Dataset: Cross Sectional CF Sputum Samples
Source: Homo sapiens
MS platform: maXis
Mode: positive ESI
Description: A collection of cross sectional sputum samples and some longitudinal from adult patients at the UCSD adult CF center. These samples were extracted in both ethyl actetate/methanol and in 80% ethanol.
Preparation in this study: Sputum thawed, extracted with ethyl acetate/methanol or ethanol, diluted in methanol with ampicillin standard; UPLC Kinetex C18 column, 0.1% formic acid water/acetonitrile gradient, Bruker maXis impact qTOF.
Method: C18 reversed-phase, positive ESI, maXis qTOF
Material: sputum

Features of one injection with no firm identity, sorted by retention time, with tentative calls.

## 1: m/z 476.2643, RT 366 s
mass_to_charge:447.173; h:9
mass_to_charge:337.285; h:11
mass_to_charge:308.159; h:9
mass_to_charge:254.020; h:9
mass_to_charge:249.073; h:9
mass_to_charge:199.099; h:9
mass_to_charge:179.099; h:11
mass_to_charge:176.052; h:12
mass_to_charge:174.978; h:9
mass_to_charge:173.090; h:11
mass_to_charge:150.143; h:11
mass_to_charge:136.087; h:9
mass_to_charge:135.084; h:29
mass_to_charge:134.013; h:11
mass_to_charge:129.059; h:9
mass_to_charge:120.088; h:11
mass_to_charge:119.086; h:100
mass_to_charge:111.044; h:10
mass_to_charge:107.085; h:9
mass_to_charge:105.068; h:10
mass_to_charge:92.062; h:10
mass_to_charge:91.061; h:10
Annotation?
Small ions: 119.086 C9H11+, 107.085 C8H11+. Formula: undetermined. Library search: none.

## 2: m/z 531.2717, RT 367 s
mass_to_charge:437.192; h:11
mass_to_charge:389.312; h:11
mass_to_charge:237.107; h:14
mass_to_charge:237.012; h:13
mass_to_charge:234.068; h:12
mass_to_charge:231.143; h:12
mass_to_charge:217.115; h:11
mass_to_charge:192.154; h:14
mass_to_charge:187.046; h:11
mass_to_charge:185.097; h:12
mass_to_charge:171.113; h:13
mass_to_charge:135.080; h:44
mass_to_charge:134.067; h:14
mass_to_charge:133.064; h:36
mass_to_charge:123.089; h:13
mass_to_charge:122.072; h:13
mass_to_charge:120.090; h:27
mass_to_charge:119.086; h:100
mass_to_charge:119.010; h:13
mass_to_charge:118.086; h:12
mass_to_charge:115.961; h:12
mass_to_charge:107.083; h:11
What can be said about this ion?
Small ions: 119.086 C9H11+, 118.086 C5H12NO2+. Formula: undetermined. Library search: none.

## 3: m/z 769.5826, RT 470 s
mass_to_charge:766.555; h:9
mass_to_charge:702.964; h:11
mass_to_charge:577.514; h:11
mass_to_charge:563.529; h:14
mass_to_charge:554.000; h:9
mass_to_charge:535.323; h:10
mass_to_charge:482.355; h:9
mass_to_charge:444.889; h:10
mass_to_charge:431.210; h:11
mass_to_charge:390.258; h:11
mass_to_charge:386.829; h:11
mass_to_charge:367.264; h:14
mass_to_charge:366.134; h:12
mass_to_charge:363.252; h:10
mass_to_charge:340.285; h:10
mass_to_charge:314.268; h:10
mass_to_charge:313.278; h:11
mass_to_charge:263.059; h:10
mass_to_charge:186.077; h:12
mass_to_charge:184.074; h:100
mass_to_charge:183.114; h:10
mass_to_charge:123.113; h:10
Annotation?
Tentatively the lipid SM 38:4;O3 (C43H81N2O7P, [M+H]+).

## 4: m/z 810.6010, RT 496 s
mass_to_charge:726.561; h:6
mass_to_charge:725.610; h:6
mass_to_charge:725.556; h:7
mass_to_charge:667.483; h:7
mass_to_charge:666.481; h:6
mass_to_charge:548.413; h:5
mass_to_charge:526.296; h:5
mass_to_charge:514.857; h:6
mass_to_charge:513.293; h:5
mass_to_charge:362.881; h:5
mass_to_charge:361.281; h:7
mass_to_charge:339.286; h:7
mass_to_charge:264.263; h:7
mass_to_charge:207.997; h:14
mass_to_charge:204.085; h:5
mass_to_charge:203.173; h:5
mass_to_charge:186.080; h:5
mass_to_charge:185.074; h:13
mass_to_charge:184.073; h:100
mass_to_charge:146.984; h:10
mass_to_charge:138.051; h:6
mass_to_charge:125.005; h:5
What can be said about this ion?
Fragments: 726.561 C45H77NO4P+, 666.481 C38H69NO6P+, 526.296 C27H45NO7P+, 146.984 C4H4O4P+. Probably PC 38:4, C46H84NO8P, as [M+H]+.

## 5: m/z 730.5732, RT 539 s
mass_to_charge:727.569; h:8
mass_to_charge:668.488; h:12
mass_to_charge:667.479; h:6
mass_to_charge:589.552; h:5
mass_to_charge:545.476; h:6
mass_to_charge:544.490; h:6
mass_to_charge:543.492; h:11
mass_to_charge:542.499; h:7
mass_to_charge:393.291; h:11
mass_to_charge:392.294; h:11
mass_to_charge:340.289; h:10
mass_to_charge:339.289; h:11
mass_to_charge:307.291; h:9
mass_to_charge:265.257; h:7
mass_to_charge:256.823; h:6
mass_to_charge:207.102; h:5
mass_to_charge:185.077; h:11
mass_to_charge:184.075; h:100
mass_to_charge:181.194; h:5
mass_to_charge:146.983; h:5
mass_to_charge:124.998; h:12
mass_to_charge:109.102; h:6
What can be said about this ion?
Best ion formula, uncertain: C41H81NO7P+.

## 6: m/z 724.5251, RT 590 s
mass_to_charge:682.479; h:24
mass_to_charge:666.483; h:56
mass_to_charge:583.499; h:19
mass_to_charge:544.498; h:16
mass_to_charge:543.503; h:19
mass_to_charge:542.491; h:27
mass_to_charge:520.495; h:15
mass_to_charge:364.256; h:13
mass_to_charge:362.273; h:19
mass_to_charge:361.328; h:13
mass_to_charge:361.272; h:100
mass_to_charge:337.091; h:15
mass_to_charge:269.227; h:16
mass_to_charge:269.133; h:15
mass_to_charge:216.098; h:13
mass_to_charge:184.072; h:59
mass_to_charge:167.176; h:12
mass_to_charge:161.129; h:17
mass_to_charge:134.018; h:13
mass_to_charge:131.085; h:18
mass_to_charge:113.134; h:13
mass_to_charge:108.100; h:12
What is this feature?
Precursor loses C3H6 to 682.479. Peaks explained: 666.483 C38H69NO6P+, 361.272 C23H37O3+. Best ion formula, uncertain: C41H75NO7P+. Class: Glycerophospholipids.
